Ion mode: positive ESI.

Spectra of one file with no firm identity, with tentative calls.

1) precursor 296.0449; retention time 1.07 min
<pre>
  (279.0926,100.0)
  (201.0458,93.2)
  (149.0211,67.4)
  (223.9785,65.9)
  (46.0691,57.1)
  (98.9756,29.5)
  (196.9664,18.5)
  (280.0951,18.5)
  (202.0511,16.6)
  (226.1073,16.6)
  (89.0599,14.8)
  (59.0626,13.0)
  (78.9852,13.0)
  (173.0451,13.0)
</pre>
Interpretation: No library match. Formula: undetermined. Fragments with one fitting formula: 89.0599 C4H9O2+.

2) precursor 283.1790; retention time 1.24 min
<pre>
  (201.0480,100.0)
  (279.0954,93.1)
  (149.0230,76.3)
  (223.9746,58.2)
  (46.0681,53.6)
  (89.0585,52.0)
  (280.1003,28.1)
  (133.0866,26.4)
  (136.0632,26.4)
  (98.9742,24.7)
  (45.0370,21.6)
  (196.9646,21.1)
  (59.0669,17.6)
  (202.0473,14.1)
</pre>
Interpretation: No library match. Formula: undetermined. Fragments with one fitting formula: 89.0585 C4H9O2+. Possible markers: 89.0585 (polyethylene glycol unit).

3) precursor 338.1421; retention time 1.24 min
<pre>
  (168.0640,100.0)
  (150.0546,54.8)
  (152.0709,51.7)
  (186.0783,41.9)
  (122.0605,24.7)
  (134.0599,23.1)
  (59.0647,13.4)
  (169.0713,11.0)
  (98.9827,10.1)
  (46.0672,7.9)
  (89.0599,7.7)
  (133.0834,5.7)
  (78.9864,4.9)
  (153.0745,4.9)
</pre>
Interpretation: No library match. Formula: undetermined. Fragments with one fitting formula: 89.0599 C4H9O2+, 46.0672 C2H8N+.

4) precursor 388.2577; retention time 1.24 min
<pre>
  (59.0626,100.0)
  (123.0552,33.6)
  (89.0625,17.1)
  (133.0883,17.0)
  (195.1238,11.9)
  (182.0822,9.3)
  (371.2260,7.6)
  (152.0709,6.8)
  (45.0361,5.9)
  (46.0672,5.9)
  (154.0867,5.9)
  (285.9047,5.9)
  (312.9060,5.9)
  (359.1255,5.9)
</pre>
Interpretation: Ion formula probably C16H38NO9+. This spectrum alone may not be enough to confirm it. Some main peaks are unassigned, so the spectrum may be mixed.

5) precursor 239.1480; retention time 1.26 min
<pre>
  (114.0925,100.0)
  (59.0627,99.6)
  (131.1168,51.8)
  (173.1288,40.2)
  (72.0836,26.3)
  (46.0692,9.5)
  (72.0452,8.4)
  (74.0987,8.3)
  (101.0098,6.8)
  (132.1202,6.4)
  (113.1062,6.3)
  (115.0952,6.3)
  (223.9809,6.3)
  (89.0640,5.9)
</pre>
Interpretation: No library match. Formula: undetermined. Fragments with one fitting formula: 113.1062 C6H13N2+, 72.0452 C3H6NO+.

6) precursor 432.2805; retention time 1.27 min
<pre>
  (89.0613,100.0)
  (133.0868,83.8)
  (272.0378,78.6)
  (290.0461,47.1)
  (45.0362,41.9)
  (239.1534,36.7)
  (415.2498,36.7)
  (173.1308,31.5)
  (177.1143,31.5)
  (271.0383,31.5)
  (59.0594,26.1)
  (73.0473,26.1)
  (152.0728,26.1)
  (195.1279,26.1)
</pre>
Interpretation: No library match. Formula: undetermined. Fragments with one fitting formula: 89.0613 C4H9O2+, 59.0594 C2H7N2+. Possible markers: 89.0613 (polyethylene glycol unit).

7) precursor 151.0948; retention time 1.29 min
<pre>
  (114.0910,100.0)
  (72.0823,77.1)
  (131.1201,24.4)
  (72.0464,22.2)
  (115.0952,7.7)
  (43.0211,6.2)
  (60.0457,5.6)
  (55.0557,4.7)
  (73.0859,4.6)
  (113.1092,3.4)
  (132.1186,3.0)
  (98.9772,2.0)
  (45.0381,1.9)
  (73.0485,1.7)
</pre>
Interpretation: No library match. Formula: undetermined.

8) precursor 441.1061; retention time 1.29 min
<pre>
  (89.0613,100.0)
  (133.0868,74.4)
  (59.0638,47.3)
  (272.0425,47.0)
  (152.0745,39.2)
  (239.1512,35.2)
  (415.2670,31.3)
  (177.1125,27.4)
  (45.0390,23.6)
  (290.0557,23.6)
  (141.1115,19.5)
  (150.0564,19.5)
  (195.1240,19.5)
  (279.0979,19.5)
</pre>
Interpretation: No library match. Formula: undetermined. Fragments with one fitting formula: 89.0613 C4H9O2+. Possible markers: 89.0613 (polyethylene glycol unit).

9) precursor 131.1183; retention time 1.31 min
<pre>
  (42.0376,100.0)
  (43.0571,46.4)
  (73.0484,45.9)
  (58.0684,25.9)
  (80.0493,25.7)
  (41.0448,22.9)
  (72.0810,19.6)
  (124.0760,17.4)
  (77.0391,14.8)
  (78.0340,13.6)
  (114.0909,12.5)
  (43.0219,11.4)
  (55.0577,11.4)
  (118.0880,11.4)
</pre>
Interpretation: Ion formula probably C6H15N2O+. Some main peaks are unassigned, so the spectrum may be mixed.

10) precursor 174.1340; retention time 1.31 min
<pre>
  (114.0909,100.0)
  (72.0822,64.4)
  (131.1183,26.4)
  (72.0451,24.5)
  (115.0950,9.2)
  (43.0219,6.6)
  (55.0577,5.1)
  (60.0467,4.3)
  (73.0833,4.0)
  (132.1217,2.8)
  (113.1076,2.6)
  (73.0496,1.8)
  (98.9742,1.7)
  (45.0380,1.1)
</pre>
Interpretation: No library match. Formula: undetermined. Fragments with one fitting formula: 72.0822 C4H10N+.

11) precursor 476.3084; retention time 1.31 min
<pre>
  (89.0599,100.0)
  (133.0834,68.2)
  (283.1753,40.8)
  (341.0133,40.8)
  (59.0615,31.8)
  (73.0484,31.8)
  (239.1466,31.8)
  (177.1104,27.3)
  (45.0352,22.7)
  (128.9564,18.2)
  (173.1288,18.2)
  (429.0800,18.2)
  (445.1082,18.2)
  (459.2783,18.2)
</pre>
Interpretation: Likely decaethylene glycol, OCCOCCOCCOCCOCCOCCOCCOCCOCCOCCO (C20H42O11, [M+NH4]+).

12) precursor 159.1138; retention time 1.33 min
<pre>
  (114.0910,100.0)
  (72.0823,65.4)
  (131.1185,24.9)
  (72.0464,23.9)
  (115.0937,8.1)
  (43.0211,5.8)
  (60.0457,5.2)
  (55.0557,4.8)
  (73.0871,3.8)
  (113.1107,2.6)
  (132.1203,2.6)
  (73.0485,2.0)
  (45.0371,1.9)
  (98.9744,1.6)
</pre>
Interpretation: Ion C7H15N2O2+, likely [M+H]+ of C7H14N2O2; structure open. Confidence 0.83.
Chance of each structure for C7H14N2O2 [M+H]+: 0.06 N-(5-formamidopentyl)formamide, O=CNCCCCCNC=O (in silico); 0.05 NCCCCCNC(=O)C=O (in silico); 0.89 something else
Annotated peaks: 55.0557 C4H7+; 60.0457 C2H6NO+ (C5H9NO lost); 72.0464 C3H6NO+ (C4H9NO lost); 72.0823 C4H10N+ (C3H5NO2 lost); 114.0910 C6H12NO+ (CH3NO lost); 131.1185 C6H15N2O+ (CO lost)

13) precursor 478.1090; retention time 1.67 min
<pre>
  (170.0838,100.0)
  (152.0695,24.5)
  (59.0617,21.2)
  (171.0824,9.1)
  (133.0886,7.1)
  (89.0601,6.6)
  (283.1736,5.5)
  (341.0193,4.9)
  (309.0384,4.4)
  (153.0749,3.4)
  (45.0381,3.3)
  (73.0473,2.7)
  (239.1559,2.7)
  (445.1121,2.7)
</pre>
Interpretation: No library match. Formula: undetermined. Fragments with one fitting formula: 89.0601 C4H9O2+, 59.0617 C2H7N2+.

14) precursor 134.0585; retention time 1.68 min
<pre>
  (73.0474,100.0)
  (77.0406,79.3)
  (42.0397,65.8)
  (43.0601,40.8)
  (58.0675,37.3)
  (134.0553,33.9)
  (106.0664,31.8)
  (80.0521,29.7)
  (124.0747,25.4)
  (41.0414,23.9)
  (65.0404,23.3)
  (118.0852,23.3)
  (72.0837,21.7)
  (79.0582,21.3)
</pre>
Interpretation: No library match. Formula: undetermined. Fragments with one fitting formula: 65.0404 C5H5+.

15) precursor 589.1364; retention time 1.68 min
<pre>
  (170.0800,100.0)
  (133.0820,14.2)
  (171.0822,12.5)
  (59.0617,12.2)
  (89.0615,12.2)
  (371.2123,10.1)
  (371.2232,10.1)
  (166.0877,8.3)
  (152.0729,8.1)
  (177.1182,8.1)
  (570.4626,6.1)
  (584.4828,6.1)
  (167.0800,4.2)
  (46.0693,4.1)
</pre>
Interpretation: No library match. Formula: undetermined. Fragments with one fitting formula: 89.0615 C4H9O2+, 59.0617 C2H7N2+.
